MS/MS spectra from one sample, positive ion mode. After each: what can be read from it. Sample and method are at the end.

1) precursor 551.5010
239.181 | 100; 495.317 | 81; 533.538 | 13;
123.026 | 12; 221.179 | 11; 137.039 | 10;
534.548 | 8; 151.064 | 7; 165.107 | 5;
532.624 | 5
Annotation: Composition C35H67O4+; not identified further. This scan alone may not settle the call. Eluted at 61.1 min.

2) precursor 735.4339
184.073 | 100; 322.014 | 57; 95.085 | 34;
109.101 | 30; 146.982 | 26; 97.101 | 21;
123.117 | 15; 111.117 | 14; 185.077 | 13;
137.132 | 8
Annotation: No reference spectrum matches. No confident formula. Low-mass fragments fit 137.132 C10H17+, 123.117 C9H15+, 111.117 C8H15+, 109.101 C8H13+, 97.101 C7H13+, 95.085 C7H11+. Eluted at 61.2 min.

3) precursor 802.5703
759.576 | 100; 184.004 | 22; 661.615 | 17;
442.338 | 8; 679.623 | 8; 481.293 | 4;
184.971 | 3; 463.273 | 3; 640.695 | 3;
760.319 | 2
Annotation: Ion formula probably C45H82NNaO7P+. Another ion of the same compound would help confirm this. Some main peaks are unassigned, so the spectrum may be mixed. Eluted at 61.2 min.

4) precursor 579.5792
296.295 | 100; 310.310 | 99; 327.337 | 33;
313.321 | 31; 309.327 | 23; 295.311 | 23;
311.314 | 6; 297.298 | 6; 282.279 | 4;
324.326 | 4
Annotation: Likely N-[2-(heptadecanoylamino)ethyl]octadecanamide, CCCCCCCCCCCCCCCCCC(=O)NCCNC(=O)CCCCCCCCCCCCCCCC or a close isomer (C37H74N2O2, [M+H]+). Eluted at 61.2 min.
Candidates for C37H74N2O2 [M+H]+, with the chance of each: N-[2-(heptadecanoylamino)ethyl]octadecanamide, CCCCCCCCCCCCCCCCCC(=O)NCCNC(=O)CCCCCCCCCCCCCCCC (74%) | other (26%)
Peak assignments: 282.279: C18H36NO+ | 295.311: C19H39N2+ | 296.295: C19H38NO+ | 309.327: C20H41N2+ | 310.310: C20H40NO+ | 313.321: C19H41N2O+ | 324.326: C21H42NO+ | 327.337: C20H43N2O+

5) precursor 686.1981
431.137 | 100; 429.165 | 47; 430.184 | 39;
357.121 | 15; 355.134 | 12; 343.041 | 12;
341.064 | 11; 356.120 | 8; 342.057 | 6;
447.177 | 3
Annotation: Likely siloxane background ion. This scan alone may not settle the call. Eluted at 61.3 min.

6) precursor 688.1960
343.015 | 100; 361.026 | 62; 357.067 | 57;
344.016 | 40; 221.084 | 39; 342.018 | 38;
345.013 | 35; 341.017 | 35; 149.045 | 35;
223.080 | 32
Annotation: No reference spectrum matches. No confident formula. Low-mass fragments fit 149.045 C5H9O5+. Eluted at 61.3 min.

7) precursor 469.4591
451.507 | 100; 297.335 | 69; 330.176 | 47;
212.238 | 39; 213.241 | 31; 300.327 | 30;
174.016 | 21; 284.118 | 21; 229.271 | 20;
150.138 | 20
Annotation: Ion formula probably C30H61O3+. This scan alone may not settle the call. Eluted at 61.4 min.

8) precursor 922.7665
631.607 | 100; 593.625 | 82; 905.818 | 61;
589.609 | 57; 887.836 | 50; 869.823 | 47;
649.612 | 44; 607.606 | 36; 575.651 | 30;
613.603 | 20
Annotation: Composition C55H104NO9+; not identified further. This scan alone may not settle the call. Eluted at 61.4 min.

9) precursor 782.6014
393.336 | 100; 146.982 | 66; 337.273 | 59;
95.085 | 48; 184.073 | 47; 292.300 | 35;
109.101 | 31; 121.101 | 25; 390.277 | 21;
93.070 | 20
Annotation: A weak lead: PE 40:2, C45H86NO8P, [M+H-H2O]+. This scan alone may not settle the call. Eluted at 61.4 min.
Peak assignments: 93.070: C7H9+ | 95.085: C7H11+ | 109.101: C8H13+ | 121.101: C9H13+ | 184.073: C5H15NO4P+ | 292.300: C20H38N+ | 337.273: C21H37O3+ | 390.277: C20H41NO4P+ | 393.336: C25H45O3+

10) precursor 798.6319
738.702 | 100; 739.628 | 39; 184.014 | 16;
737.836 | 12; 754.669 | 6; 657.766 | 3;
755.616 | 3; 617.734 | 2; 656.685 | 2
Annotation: Ion formula probably C46H89NO7P+. This scan alone may not settle the call. Some main peaks are unassigned, so the spectrum may be mixed. Eluted at 61.6 min.

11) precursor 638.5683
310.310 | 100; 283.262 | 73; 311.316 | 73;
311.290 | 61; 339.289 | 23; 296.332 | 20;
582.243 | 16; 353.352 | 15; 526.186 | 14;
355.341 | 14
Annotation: Composition C39H76NO5+; not identified further. Eluted at 61.6 min.

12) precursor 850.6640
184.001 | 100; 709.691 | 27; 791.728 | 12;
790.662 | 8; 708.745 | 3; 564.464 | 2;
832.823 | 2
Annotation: C50H93NO7P+; most likely C50H92NO7P as [M+H]+. No structure assigned. This scan alone may not settle the call. Eluted at 61.6 min.
Peak assignments: 184.001: C3H7NO6P+

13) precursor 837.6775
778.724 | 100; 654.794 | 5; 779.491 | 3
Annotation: Composition C47H95N2NaO6P+; not identified further. This scan alone may not settle the call. Some main peaks are unassigned, so the spectrum may be mixed. Eluted at 61.8 min.

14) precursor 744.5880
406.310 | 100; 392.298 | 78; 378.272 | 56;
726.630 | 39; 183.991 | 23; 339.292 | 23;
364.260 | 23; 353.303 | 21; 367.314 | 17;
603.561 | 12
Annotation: Ion formula probably C42H83NO7P+. Eluted at 61.9 min.
Peak assignments: 183.991: C7H5O4P+• | 339.292: C24H37N+• | 353.303: C22H41O3+ | 364.260: C18H39NO4P+ | 406.310: C28H40NO+

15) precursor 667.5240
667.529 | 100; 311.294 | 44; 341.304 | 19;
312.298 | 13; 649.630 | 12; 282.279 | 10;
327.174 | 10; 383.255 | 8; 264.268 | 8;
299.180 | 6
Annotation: Ion formula probably C41H72NaO5+. Eluted at 61.9 min.
Peak assignments: 311.294: C20H39O2+ | 341.304: C21H41O3+ | 383.255: C23H36NaO3+ | 667.529: precursor

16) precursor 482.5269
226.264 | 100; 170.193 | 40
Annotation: Composition C32H68NO+; not identified further. This scan alone may not settle the call. Eluted at 62.1 min.

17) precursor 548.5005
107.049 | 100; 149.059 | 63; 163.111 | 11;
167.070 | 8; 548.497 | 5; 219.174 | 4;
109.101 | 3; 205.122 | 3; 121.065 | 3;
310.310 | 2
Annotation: Likely Irganox 1076, CCCCCCCCCCCCCCCCCCOC(=O)CCc1cc(C(C)(C)C)c(O)c(C(C)(C)C)c1 or a close isomer (C35H62O3, [M+NH4]+). Likely class: Fatty Acyls. Eluted at 62.2 min.
Candidates for C35H62O3 [M+NH4]+, with the chance of each: Irganox 1076, CCCCCCCCCCCCCCCCCCOC(=O)CCc1cc(C(C)(C)C)c(O)c(C(C)(C)C)c1 (81%) | other (19%)
Peak assignments: 107.049: C7H7O+ | 149.059: C9H9O2+ | 163.111: C11H15O+ | 167.070: C9H11O3+ | 548.497: precursor

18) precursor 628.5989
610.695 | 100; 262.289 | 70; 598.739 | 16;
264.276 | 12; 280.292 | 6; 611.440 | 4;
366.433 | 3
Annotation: Composition C42H78NO2+; not identified further. This scan alone may not settle the call. Some main peaks are unassigned, so the spectrum may be mixed. Eluted at 62.3 min.

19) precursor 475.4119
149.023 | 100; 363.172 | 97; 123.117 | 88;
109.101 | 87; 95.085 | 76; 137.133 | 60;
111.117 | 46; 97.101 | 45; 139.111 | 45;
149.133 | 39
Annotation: Ion formula probably C31H55O3+. Eluted at 62.3 min.
Candidates for C31H54O3 [M+H]+, with the chance of each: CC(=O)OCCC(CCC(C)C1CCC2C3CCC4CCCCC4(CO)C3CCC12C)C(C)C (7%) | CCC(CCC(C)C1CCC2C3CCC4CC(OC(=O)CO)CCC4(C)C3CCC12C)C(C)C (7%) | CC=C1CC(OC(=O)OCC)CCC1(C)C1CCC2(C)C(C(C)CCCC(C)C)CCC2C1C (5%) | other (81%)
Peak assignments: 95.085: C7H11+ | 97.101: C7H13+ | 109.101: C8H13+ | 111.117: C8H15+ | 123.117: C9H15+ | 137.133: C10H17+ | 139.111: C9H15O+ | 149.133: C11H17+

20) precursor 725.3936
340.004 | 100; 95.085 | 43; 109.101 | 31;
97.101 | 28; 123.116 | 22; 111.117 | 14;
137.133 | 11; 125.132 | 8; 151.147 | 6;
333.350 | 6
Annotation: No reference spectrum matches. No confident formula. Low-mass fragments fit 137.133 C10H17+, 125.132 C9H17+, 123.116 C9H15+, 111.117 C8H15+, 109.101 C8H13+, 97.101 C7H13+, 95.085 C7H11+. Eluted at 62.4 min.

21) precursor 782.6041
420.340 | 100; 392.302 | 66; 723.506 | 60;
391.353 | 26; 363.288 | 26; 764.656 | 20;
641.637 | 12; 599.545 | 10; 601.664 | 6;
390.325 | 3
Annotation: Ion formula probably C45H85NO7P+. This scan alone may not settle the call. Eluted at 62.4 min.

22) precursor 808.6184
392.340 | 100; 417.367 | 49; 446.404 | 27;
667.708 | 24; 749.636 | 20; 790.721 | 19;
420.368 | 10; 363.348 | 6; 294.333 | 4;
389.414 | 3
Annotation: Composition C47H87NO7P+; not identified further. This scan alone may not settle the call. Eluted at 62.5 min.

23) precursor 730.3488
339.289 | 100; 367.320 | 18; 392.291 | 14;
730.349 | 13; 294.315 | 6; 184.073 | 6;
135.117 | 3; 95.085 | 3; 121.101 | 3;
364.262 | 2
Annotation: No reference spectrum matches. Candidate ion formulas, none certain: C49H48NO5+ (100% of fragment height). Eluted at 62.5 min.

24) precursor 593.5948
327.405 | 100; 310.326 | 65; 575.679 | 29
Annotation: Ion formula probably C38H77N2O2+. This scan alone may not settle the call. Eluted at 62.7 min.

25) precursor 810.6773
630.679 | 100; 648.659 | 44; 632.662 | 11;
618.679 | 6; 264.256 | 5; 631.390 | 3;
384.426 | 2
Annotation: Composition C48H92NO8+; not identified further. This scan alone may not settle the call. Eluted at 62.8 min.

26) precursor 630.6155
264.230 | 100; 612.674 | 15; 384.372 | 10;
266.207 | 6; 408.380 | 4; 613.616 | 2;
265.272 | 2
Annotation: Composition C42H80NO2+; not identified further. This scan alone may not settle the call. Eluted at 63.0 min.

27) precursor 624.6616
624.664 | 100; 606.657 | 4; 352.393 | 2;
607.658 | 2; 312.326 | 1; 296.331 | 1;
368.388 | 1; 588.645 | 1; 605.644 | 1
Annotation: C41H86NO2+; most likely C41H85NO2 as [M+H]+. No structure assigned. Eluted at 63.0 min.
Peak assignments: 296.331: C20H42N+ | 312.326: C20H42NO+ | 352.393: C24H50N+ | 368.388: C24H50NO+ | 588.645: C41H82N+ | 624.664: precursor

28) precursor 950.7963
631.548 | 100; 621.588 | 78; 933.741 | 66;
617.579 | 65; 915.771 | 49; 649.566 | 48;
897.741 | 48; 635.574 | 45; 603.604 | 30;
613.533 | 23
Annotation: Composition C57H108NO9+; not identified further. This scan alone may not settle the call. Eluted at 63.2 min.

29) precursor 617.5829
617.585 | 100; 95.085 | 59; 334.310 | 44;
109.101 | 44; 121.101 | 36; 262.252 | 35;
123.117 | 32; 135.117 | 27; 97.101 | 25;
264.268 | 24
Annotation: Ion formula probably C41H77O3+. This scan alone may not settle the call. Eluted at 63.2 min.
Peak assignments: 95.085: C7H11+ | 97.101: C7H13+ | 109.101: C8H13+ | 121.101: C9H13+ | 123.117: C9H15+ | 135.117: C10H15+ | 617.585: precursor

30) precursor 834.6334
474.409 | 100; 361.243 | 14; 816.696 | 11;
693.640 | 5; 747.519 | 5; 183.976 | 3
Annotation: Composition C49H89NO7P+; not identified further. This scan alone may not settle the call. Eluted at 63.3 min.

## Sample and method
Species: Homo sapiens
MS platform: LTQ Orbitrap Velos
Treatment: icMERS-CoV infection
Material: Calu-3 2B4 cells
Time: 18 hours
Method: lipidomics, positive mode
Project: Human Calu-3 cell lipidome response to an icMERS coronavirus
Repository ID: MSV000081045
